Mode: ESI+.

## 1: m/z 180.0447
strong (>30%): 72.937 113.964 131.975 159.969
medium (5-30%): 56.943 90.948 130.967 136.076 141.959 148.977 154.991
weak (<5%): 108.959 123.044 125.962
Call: Reads as inorganic or metal-containing ion. Estimated probability 0.80. Eluted at 1.1 min.

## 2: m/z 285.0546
strong (>30%): 188.071 [C11H10NO2+ loss of H3NO3S]
medium (5-30%): 70.066 [C4H8N+] 72.081 86.097 105.034 [C7H5O+] 110.072 116.071 [C5H10NO2+] 146.061 [C9H8NO+] 151.051 [C7H7N2O2+] 162.055 [C9H8NO2+] 173.093 189.075 205.098 [C11H13N2O2+ loss of SO3] 240.098
Call: [M+H]+ of C11H12N2O5S, probably 3-(1H-indol-3-yl)-2-(sulfoamino)propanoic acid, O=C(O)C(Cc1c[nH]c2ccccc12)NS(=O)(=O)O. Estimated probability 0.71. Eluted at 0.8 min.
Chance of each structure for C11H12N2O5S [M+H]+: 71% 3-(1H-indol-3-yl)-2-(sulfoamino)propanoic acid, O=C(O)C(Cc1c[nH]c2ccccc12)NS(=O)(=O)O; 29% none of these

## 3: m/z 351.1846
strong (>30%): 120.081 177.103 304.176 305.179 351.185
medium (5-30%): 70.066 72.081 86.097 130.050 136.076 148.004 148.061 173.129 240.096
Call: Mass differences fit CH2O2 to 305.179. By mass alone: 173.129 C8H17N2O2+, 148.061 C5H10NO4+, 136.076 C8H10NO+, 130.050 C5H8NO3+, 120.081 C8H10N+, 86.097 C5H12N+, 72.081 C4H10N+, 70.066 C4H8N+. Eluted at 1.0 min.

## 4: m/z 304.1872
strong (>30%): 86.097 [C5H12N+] 127.051 [C5H7N2O2+] 132.102 [C6H14NO2+]
medium (5-30%): 70.065 [C4H8N+] 74.060 [C3H8NO+] 101.071 [C4H9N2O+] 145.061 [C5H9N2O3+] 157.134 [C8H17N2O+] 173.056 [C6H9N2O4+] 183.030 187.145 [C9H19N2O2+] 191.103 [C7H15N2O4+] 215.139 [C10H19N2O3+ loss of C3H7NO2] 229.071
Call: Likely formula C13H25N3O5 ([M+H]+, ion C13H26N3O5+). Likely class: Polypeptides. Estimated probability 0.93. Eluted at 0.7 min.
Chance of each structure for C13H25N3O5 [M+H]+: 23% Ile-Ala-Thr, CCC(C)C(N)C(=O)NC(C)C(=O)NC(C(=O)O)C(C)O; 4% Ile-Thr-Ala, CCC(C)C(N)C(=O)NC(C(=O)NC(C)C(=O)O)C(C)O; 73% none of these

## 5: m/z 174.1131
strong (>30%): 57.070 [C4H9+] 70.065 [C4H8N+] 75.027 85.065 [C5H9O+ loss of C3H7NO2] 86.097 [C5H12N+ loss of C3H4O3] 88.022 90.055 [C3H8NO2+ loss of C5H8O] 99.081 [C6H11O+ loss of C2H5NO2] 125.003 130.033 146.060 156.102 [C8H14NO2+ loss of H2O]
medium (5-30%): 81.070 [C6H9+ loss of C2H7NO3] 116.071 [C5H10NO2+ loss of C3H6O]
Call: Likely formula C8H15NO3 ([M+H]+, ion C8H16NO3+). Estimated probability 0.80. Eluted at 1.6 min.

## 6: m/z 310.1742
strong (>30%): 120.081 [C8H10N+] 122.072 [C6H8N3+] 166.087 [C9H12NO2+] 211.106 [C8H16N2NaO3+ loss of C5H9NO] 310.174 [C13H25N3NaO4+ precursor]
medium (5-30%): 70.065 [C4H8N+] 86.097 [C5H12N+] 110.072 [C5H8N3+] 121.029 [C7H5O2+] 123.079 [C6H9N3+•] 126.022 140.069 [C5H11NNaO2+] 167.034 [C8H7O4+] 274.092
Call: Tentative composition C13H25N3NaO4+. Estimated probability 0.69. Eluted at 1.0 min.

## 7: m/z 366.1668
strong (>30%): 60.045 [C2H6NO+] 86.097 [C5H12N+] 110.072 [C5H8N3+] 120.081 [C8H10N+] 191.119 [C11H15N2O+] 223.156 251.151
medium (5-30%): 70.066 [C4H8N+] 72.081 [C4H10N+] 116.071 [C5H10NO2+] 122.072 [C6H8N3+] 148.061 [C5H10NO4+] 178.134 [C10H16N3+] 202.083 [C7H12N3O4+]
Call: Tentatively Ala-Phe-Glu, CC(N)C(=O)NC(Cc1ccccc1)C(=O)NC(CCC(=O)O)C(=O)O or a related isomer (C17H23N3O6, [M+H]+). Estimated probability 0.52. Eluted at 1.0 min.
Chance of each structure for C17H23N3O6 [M+H]+: 14% Ala-Phe-Glu, CC(N)C(=O)NC(Cc1ccccc1)C(=O)NC(CCC(=O)O)C(=O)O; 86% none of these

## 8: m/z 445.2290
strong (>30%): 70.065 [C4H8N+] 72.081 [C4H10N+] 86.097 [C5H12N+] 203.104 [C8H15N2O4+]
medium (5-30%): 84.045 [C4H6NO+] 102.055 [C4H8NO2+] 133.061 [C4H9N2O3+] 147.077 [C5H11N2O3+] 173.129 [C8H17N2O2+] 197.129 [C10H17N2O2+] 201.124 [C9H17N2O3+] 204.107 215.139 [C10H19N2O3+] 232.130 [C9H18N3O4+]
Call: Likely formula C19H32N4O8 ([M+H]+, ion C19H33N4O8+). Estimated probability 0.78. Eluted at 1.2 min.

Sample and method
Organism or sample type: Mus musculus
MS platform: Q-Exactive
Study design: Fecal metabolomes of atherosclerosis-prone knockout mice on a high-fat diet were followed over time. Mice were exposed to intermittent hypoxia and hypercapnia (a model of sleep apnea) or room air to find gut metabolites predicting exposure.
Sample metadata: material: feces
Dataset: assorted dataset
